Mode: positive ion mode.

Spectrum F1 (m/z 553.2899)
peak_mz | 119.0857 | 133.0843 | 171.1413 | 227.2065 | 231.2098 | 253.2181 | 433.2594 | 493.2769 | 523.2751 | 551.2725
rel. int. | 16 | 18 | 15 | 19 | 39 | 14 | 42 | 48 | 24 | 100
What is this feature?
Small ions: 119.0857 C9H11+. Eluted at 405 s.

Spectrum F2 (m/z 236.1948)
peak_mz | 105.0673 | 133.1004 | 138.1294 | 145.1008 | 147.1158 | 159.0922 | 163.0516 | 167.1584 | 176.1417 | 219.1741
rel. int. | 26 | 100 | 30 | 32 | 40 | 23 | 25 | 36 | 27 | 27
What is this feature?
Unknown. Eluted at 581 s.

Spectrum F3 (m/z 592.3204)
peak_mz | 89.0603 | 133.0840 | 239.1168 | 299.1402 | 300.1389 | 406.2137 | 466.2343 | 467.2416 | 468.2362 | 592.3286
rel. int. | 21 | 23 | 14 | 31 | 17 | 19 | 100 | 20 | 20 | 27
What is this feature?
Small ions: 89.0603 C4H9O2+. Commonly read as 89.0603 (polyethylene glycol unit), though other structures fit. Eluted at 252 s.

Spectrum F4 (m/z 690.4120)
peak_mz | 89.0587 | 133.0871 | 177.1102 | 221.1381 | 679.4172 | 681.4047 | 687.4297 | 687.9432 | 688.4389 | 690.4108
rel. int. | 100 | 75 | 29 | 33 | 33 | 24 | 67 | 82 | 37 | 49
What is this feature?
Small ions: 89.0587 C4H9O2+. Commonly read as 89.0587 (polyethylene glycol unit), though other structures fit. Eluted at 227 s.

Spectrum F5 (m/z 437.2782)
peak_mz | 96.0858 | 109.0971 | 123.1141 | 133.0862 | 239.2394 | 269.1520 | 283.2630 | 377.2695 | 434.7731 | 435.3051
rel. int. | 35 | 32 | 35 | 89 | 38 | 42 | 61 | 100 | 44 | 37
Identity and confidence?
Small ions: 133.0862 C6H13O3+. Commonly read as 133.0862 (polyethylene glycol unit), though other structures fit. Eluted at 450 s.

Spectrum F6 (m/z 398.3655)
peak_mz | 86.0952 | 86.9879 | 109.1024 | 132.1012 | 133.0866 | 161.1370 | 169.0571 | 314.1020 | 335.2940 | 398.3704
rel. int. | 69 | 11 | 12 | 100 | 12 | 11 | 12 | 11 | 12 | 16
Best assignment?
Composition C24H48NO3+; not identified further. A better scan would help confirm this. Eluted at 488 s.

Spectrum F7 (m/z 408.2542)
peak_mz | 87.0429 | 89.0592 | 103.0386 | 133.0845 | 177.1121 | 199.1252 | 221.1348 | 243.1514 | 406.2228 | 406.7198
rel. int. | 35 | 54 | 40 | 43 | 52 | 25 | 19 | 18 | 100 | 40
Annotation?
Small ions: 103.0386 C4H7O3+, 89.0592 C4H9O2+, 87.0429 C4H7O2+. Commonly read as 89.0592 (polyethylene glycol unit), though other structures fit. Eluted at 200 s.

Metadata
Sample origin: Homo sapiens
Acquired on: maXis
Study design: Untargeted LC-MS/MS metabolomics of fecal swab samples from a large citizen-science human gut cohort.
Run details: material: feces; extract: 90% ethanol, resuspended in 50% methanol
Title: AmericanGut3K dataset
Accession: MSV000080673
